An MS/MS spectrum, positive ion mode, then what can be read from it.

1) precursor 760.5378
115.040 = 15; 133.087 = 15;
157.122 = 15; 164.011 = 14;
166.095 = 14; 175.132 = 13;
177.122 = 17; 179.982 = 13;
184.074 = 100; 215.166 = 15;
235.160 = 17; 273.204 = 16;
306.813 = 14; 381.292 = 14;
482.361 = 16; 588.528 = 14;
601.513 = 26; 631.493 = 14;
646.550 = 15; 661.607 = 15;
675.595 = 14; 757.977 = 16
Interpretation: Neutral losses: C5H7NO3 to 631.493. Eluted at 11.1 min.

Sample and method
Study organism: Homo sapiens
Mass spectrometer: maXis
Preparation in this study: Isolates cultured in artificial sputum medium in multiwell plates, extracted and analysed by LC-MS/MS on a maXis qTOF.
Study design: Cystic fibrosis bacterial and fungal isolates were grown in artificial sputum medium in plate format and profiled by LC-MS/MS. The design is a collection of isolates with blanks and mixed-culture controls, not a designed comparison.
Medium: artificial sputum medium
Material: culture
Project: CF Strains ASM Media
Keywords: Cystic Fibrosis, isolates, pathogen
